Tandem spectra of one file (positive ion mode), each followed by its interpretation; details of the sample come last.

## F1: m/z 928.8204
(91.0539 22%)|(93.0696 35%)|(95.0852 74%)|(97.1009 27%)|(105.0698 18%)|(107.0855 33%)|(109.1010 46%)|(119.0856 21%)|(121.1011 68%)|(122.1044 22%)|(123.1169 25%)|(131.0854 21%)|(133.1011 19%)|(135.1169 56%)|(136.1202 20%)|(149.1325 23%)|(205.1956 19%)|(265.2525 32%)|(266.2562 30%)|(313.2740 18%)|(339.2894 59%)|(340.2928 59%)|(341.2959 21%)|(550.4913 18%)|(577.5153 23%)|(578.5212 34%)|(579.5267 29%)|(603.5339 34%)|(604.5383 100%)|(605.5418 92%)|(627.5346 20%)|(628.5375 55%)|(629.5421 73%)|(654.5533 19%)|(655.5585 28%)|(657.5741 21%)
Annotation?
Ion formula probably C59H108NO6+. What was isolated is the M+2 isotope of that ion. RT 28.1 min.

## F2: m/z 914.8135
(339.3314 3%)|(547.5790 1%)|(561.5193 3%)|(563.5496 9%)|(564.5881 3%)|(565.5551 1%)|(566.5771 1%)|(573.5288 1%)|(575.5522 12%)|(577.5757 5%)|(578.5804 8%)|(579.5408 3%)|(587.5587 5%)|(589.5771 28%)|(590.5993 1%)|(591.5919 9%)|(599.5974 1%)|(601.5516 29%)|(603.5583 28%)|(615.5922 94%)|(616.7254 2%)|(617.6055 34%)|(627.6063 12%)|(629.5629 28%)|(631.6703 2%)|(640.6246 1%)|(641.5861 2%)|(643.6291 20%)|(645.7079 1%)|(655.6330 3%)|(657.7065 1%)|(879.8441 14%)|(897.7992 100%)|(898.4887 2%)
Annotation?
Ion formula probably C58H108NO6+. RT 28.0 min.

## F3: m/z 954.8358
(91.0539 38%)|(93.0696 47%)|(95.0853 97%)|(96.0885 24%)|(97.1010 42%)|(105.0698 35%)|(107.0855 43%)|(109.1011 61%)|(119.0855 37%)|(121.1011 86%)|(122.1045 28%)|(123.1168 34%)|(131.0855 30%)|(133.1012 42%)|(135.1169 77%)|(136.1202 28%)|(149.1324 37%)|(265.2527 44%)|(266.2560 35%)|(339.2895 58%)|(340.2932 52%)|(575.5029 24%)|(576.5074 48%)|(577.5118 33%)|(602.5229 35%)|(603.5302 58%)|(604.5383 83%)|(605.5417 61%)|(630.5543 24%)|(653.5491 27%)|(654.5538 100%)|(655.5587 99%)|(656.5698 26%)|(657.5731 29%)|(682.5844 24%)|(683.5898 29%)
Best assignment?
Ion formula C61H110NO6+; adduct and structure open. What was isolated is the M+2 isotope of that ion. (p = 0.91). RT 28.0 min.

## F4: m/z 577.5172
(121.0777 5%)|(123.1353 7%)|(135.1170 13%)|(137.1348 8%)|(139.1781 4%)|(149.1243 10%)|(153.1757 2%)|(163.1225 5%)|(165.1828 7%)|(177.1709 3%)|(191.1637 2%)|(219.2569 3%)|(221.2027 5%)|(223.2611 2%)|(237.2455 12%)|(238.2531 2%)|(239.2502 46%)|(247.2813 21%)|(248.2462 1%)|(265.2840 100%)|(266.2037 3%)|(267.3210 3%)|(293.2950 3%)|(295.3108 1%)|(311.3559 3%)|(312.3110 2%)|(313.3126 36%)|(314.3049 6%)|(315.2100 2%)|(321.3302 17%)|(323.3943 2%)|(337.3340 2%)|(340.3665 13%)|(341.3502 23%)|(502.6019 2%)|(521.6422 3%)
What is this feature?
Ion formula C37H69O4+; adduct and structure open. This scan alone may not settle the call. RT 28.1 min.

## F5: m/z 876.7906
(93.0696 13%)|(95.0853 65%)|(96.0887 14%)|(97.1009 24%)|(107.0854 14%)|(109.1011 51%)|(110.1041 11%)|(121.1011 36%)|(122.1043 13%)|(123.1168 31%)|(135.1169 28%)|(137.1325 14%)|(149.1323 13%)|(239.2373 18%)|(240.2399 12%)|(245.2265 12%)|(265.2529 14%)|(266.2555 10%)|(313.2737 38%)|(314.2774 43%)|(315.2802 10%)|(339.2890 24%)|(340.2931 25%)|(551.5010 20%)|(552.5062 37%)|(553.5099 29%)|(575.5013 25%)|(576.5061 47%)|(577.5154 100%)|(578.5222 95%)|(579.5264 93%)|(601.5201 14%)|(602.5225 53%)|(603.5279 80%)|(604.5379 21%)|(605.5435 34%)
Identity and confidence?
Ion formula probably C55H104NO6+. What was isolated is the M+2 isotope of that ion. RT 28.0 min.

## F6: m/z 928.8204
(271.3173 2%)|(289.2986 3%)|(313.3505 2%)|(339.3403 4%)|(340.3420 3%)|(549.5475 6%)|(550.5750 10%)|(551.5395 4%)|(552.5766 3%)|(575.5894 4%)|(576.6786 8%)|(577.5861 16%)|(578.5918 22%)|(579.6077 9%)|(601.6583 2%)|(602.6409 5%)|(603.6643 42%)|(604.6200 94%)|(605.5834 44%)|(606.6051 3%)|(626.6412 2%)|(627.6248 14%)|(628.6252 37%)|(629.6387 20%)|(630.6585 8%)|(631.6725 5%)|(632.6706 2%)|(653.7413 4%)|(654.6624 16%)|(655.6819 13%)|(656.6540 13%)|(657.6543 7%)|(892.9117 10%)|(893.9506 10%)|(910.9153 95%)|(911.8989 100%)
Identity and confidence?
Ion formula C59H108NO6+; adduct and structure open. What was isolated is the M+2 isotope of that ion. RT 28.1 min.

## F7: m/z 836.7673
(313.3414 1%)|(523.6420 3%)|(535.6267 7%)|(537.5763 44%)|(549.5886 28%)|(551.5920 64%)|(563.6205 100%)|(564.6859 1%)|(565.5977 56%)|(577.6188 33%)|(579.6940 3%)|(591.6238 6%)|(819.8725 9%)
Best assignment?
Ion formula probably C52H102NO6+. This scan alone may not settle the call. RT 28.1 min.

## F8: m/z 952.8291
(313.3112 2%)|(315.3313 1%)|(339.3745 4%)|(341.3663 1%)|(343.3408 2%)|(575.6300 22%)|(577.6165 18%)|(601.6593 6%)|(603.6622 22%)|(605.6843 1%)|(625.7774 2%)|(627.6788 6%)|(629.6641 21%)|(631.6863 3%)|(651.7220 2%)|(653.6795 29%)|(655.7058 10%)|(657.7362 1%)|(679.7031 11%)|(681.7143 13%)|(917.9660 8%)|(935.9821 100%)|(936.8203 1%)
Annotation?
Ion formula probably C61H110NO6+. RT 28.1 min.

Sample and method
Sample origin: Homo sapiens
Instrument: LTQ Orbitrap Velos
Method: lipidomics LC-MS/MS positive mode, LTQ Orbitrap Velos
Time: 72 h
Extract: chloroform/methanol lipid phase (MPLEx)
Treatment: mock infection (no virus)
Material: hepatocarcinoma cell line cells
Title: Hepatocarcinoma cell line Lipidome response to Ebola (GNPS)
